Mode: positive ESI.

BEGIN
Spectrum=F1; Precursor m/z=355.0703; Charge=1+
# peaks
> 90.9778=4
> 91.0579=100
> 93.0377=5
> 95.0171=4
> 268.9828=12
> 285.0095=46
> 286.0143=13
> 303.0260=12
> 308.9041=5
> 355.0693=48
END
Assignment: Likely siloxane background ion. Estimated probability 0.95. Observed at 107 s.

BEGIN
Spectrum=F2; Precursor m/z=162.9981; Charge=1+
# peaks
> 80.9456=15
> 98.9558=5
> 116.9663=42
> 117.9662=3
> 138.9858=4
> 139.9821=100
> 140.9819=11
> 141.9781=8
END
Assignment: Likely inorganic or metal-containing ion. Estimated probability 0.80. Observed at 105 s.

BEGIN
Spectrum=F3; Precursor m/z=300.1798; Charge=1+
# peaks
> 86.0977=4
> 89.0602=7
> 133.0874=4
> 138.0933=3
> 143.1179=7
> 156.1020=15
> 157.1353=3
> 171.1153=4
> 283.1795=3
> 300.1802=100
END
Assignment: Tentative composition C15H26NO5+. Observed at 106 s.

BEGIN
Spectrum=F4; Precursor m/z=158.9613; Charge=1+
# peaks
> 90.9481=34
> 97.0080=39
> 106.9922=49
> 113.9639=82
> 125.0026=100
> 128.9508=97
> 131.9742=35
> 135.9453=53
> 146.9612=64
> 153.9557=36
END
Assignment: Likely inorganic or metal-containing ion. Estimated probability 0.80. Observed at 105 s.

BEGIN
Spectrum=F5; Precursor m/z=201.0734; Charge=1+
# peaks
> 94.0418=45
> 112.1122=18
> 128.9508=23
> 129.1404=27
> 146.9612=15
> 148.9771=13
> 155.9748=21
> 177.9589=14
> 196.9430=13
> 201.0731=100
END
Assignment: Formula: undetermined. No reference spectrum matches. Observed at 108 s.

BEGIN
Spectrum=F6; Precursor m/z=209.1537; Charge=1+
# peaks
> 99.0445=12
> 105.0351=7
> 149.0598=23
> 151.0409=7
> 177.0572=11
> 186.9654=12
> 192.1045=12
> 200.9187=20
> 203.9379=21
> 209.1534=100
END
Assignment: By mass alone: 99.0445 C5H7O2+. Formula: undetermined. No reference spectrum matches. Observed at 104 s.

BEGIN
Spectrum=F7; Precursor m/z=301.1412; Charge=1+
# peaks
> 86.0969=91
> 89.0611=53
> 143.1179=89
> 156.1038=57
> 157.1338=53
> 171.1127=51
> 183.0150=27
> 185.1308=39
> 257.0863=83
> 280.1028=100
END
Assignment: By mass alone: 157.1338 C8H17N2O+, 86.0969 C5H12N+. Possible markers: 86.0969 (leucine or isoleucine immonium). Formula: undetermined. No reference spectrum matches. Observed at 106 s.

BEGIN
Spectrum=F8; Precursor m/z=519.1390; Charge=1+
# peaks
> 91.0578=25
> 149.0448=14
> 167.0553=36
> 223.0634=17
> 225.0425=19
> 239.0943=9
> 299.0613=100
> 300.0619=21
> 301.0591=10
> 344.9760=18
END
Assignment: Likely siloxane background ion. Estimated probability 0.95. Observed at 105 s.

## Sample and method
Source given for the study: Homo sapiens
Instrument: Q Exactive
Preparation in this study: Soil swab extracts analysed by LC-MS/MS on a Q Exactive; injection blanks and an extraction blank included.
Sample metadata: health: pre rupture; material: soil beneath corpse left hip; treatment: corpse decomposition; setting: pine forest; time: 0 days since placement
Data set: Soil from Forensics Body Decomposition Project
Keywords: Corpse, Swab, Decomposition
Accession: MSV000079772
